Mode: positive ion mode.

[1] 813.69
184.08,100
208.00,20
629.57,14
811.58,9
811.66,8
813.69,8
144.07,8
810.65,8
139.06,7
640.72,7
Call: Main product ions: 629.57 C38H78O4P+, 184.08 C5H15NO4P+. Tentative composition C47H94N2O6P+. (p = 0.57). It comes off at 7.9 min.

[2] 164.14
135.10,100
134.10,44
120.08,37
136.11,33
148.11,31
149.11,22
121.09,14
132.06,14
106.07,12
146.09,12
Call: Composition C11H18N+; not identified further. This scan alone may not settle the call. It comes off at 9.2 min.

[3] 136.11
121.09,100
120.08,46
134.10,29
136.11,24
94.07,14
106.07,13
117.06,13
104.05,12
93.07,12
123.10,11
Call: Assigned ions: 120.08 C8H10N+, 106.07 C7H8N+. Composition C9H14N+; not identified further. It comes off at 9.0 min.

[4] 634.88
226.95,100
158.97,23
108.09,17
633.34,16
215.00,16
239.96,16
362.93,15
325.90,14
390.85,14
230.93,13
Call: Likely inorganic or metal-containing ion. (p = 0.65). It comes off at 9.3 min.

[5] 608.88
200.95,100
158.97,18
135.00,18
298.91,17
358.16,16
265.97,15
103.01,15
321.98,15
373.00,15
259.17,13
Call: Likely inorganic or metal-containing ion. (p = 0.65). It comes off at 9.6 min.

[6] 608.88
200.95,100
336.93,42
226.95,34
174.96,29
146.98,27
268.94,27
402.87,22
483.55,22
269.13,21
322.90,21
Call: Likely inorganic or metal-containing ion. (p = 0.65). It comes off at 9.5 min.

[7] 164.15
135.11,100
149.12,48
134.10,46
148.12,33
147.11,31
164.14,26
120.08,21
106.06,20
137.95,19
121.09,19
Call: Tentative composition C11H18N+. This scan alone may not settle the call. It comes off at 8.6 min.

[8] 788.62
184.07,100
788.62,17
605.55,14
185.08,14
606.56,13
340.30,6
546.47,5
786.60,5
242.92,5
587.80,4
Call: Likely formula C44H86NO8P ([M+H]+, ion C44H87NO8P+). Likely class: Glycerophospholipids. (p = 0.81). It comes off at 9.4 min.

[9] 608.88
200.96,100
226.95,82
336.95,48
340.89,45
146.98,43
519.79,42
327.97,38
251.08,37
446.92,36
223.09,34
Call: Likely inorganic or metal-containing ion. (p = 0.65). It comes off at 9.6 min.

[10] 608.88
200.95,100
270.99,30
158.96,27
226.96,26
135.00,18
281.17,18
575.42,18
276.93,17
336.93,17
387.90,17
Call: Likely inorganic or metal-containing ion. (p = 0.65). It comes off at 9.6 min.

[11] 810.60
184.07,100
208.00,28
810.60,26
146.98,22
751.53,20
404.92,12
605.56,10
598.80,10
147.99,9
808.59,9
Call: Likely the lipid PC 38:4 (C46H84NO8P, [M+H]+). (p = 0.74). It comes off at 9.5 min.

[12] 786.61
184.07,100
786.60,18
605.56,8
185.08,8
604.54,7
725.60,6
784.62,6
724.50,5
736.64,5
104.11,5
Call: Tentative composition C44H85NO8P+. Likely class: Glycerophospholipids. (p = 0.90). It comes off at 8.0 min.

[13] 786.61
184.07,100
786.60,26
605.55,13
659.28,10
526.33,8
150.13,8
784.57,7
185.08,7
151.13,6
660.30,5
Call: Tentative composition C44H85NO8P+. Likely class: Glycerophospholipids. (p = 0.74). It comes off at 8.0 min.

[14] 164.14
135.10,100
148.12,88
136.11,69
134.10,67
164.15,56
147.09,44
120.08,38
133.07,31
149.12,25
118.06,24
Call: Tentative composition C11H18N+. This scan alone may not settle the call. It comes off at 8.7 min.

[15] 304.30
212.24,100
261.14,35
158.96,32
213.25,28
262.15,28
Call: Tentative composition C21H38N+. This scan alone may not settle the call. It comes off at 9.7 min.

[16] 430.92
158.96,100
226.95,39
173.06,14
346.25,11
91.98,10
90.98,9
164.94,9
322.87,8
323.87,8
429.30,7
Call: Likely inorganic or metal-containing ion. (p = 0.80). It comes off at 9.7 min.

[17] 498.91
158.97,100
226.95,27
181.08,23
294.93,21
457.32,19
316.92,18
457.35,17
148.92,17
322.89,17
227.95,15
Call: Likely inorganic or metal-containing ion. (p = 0.65). It comes off at 9.4 min.

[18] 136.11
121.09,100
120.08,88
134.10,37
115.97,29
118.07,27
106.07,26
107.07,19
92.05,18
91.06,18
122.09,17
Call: Tentative composition C9H14N+. This scan alone may not settle the call. It comes off at 8.5 min.

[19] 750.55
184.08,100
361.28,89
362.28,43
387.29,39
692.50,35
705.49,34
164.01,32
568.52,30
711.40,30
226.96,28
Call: Tentative composition C43H77NO7P+. It comes off at 9.6 min.

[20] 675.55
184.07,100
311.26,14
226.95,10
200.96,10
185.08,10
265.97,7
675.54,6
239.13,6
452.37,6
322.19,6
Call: Likely formula C37H75N2O6P ([M+H]+, ion C37H76N2O6P+). Likely class: Sphingolipids. (p = 0.81). It comes off at 9.4 min.

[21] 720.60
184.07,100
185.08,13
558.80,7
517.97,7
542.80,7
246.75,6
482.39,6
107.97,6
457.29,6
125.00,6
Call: Likely formula C40H82NO7P ([M+H]+, ion C40H83NO7P+). Likely class: Glycerophospholipids. (p = 0.74). It comes off at 7.9 min.

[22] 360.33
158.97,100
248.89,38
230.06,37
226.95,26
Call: Composition C22H43NNaO+; not identified further. Another ion of the same compound would help confirm this. It comes off at 9.1 min.

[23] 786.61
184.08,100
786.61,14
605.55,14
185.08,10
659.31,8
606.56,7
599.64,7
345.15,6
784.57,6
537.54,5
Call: Tentative composition C44H85NO8P+. Likely class: Glycerophospholipids. (p = 0.80). It comes off at 8.1 min.

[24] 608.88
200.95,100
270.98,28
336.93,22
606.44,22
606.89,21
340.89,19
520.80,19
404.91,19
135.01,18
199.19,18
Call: Likely inorganic or metal-containing ion. (p = 0.65). It comes off at 9.6 min.

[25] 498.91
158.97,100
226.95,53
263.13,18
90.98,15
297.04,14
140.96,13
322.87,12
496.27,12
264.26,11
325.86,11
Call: Likely inorganic or metal-containing ion. (p = 0.65). It comes off at 9.4 min.

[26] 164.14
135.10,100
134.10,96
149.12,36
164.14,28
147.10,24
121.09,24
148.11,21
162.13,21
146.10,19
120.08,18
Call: Likely formula C11H17N ([M+H]+, ion C11H18N+). It comes off at 8.8 min.

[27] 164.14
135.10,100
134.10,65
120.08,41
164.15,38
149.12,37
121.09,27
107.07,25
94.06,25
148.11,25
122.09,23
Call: Likely formula C11H17N ([M+H]+, ion C11H18N+). It comes off at 9.2 min.

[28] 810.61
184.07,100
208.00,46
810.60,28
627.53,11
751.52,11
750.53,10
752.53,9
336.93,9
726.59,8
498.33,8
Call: Tentatively the lipid PC 38:4 (C46H84NO8P, [M+H]+). (p = 0.57). It comes off at 9.6 min.

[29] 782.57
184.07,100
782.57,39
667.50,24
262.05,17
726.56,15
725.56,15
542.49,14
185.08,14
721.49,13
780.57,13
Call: Tentatively the lipid PC 36:4 (C44H80NO8P, [M+H]+). It comes off at 8.6 min.

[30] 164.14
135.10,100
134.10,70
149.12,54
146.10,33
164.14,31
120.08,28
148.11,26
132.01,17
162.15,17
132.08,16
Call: Likely formula C11H17N ([M+H]+, ion C11H18N+). It comes off at 9.2 min.

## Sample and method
Species: Homo sapiens
Acquired on: maXis
Method: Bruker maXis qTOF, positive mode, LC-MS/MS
Clinical group: cystic fibrosis
Material: sputum
Extract: ethyl acetate then methanol
Study: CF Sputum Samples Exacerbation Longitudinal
Tags: cystic fibrosis, sputum
